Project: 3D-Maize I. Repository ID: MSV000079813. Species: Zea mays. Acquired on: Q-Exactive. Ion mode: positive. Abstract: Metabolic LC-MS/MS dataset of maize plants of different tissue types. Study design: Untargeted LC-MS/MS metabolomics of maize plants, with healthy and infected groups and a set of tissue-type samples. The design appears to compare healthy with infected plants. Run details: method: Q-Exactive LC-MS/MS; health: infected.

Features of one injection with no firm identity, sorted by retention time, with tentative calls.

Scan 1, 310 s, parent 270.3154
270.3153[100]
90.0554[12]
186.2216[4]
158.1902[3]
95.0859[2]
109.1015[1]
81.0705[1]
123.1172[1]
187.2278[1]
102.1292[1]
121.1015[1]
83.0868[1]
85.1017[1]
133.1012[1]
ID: The ion is C18H40N+.

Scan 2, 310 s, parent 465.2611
311.2577[100] (C19H35O3+)
155.0103[65] (C3H8O5P+)
98.9845[27] (H4O4P+)
312.2610[26]
83.0861[18] (C6H11+)
97.1016[16] (C7H13+)
447.2503[16] (C22H40O7P+)
121.1013[9] (C9H13+)
237.2209[9] (C16H29O+)
81.0704[7] (C6H9+)
95.0860[7] (C7H11+)
135.1168[6] (C10H15+)
111.1171[6] (C8H15+)
448.2536[6]
ID: Best ion formula, uncertain: C22H42O8P+. Confidence 0.81.

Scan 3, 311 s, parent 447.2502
335.2577[100] (C21H35O3+)
113.0001[57] (CH6O4P+)
81.0704[43] (C6H9+)
95.0860[41] (C7H11+)
336.2608[32]
89.0602[32] (C4H9O2+)
447.2503[31] (C22H40O7P+ precursor)
155.0124[30]
169.0260[30] (C4H10O5P+)
93.0703[27] (C7H9+)
136.9998[27] (C3H6O4P+)
121.1014[26] (C9H13+)
109.1014[24] (C8H13+)
133.0877[21]
ID: Likely formula C22H39O7P ([M+H]+, ion C22H40O7P+). Another ion of the same compound would help confirm this. Confidence 0.84.

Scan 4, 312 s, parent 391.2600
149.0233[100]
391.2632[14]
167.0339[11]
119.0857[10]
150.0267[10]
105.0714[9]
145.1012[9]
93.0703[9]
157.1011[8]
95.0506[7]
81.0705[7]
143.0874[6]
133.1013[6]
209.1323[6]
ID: Small ions: 157.1011 C12H13+, 145.1012 C11H13+, 133.1013 C10H13+, 119.0857 C9H11+, 93.0703 C7H9+, 81.0705 C6H9+.

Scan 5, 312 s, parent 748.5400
89.0602[100] (C4H9O2+)
133.0860[52] (C6H13O3+)
85.1017[20] (C6H13+)
177.1122[19] (C8H17O4+)
87.0446[14] (C4H7O2+)
117.0926[10]
184.0760[8] (C12H10NO+)
229.2164[7] (C14H29O2+)
273.2472[4]
90.0637[4]
134.0911[4]
131.0722[4]
185.1904[3]
577.5179[3]
ID: Best ion formula, uncertain: C36H78NO14+. Confidence 0.56.
Structure candidates for C36H74O14 [M+NH4]+, most likely first: CCCCCCCCCCOCCOCCOCCOCCOCCOCCOCCOCCOCCOCCOCCOCCOCCO (34%); other (66%)

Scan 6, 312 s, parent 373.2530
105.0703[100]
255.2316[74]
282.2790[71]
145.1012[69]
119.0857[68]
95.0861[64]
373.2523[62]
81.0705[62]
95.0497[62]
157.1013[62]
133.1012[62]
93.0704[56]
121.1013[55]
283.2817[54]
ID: Small ions: 157.1013 C12H13+, 145.1012 C11H13+, 133.1012 C10H13+, 121.1013 C9H13+, 119.0857 C9H11+, 105.0703 C8H9+, 95.0861 C7H11+, 95.0497 C6H7O+, 93.0704 C7H9+, 81.0705 C6H9+.

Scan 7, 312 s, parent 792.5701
89.0602[100] (C4H9O2+)
133.0860[49] (C6H13O3+)
85.1018[20] (C6H13+)
177.1120[15] (C8H17O4+)
87.0446[11] (C4H7O2+)
117.0914[10] (C6H13O2+)
184.0759[7] (C12H10NO+)
229.2191[6]
90.0645[4]
273.2476[4]
83.0865[3]
185.1921[2]
107.0712[2]
ID: [M+NH4]+ of C38H78O15; a weak lead is CCCCCCCCCCOCCOCCOCCOCCOCCOCCOCCOCCOCCOCCOCCOCCOCCOCCO or something close to it. Class: Organooxygen compounds. A better scan would help confirm this. Confidence 0.64.
Structure candidates for C38H78O15 [M+NH4]+, most likely first: CCCCCCCCCCOCCOCCOCCOCCOCCOCCOCCOCCOCCOCCOCCOCCOCCOCCO (64%); other (36%)

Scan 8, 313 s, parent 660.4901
89.0602[100] (C4H9O2+)
133.0860[52] (C6H13O3+)
85.1018[21] (C6H13+)
177.1122[16] (C8H17O4+)
117.0913[9] (C6H13O2+)
87.0446[8] (C4H7O2+)
229.2161[7] (C14H29O2+)
90.0635[4]
273.2425[4] (C16H33O3+)
141.1637[4]
185.1899[3]
660.4877[3] (C32H70NO12+ precursor)
643.4658[3]
131.0704[3]
ID: [M+NH4]+ of C32H66O12; a weak lead is CCCCCCCCCCOCCOCCOCCOCCOCCOCCOCCOCCOCCOCCOCCO or something close to it. Confidence 0.59.
Structure candidates for C32H66O12 [M+NH4]+, most likely first: CCCCCCCCCCOCCOCCOCCOCCOCCOCCOCCOCCOCCOCCOCCO (59%); other (41%)
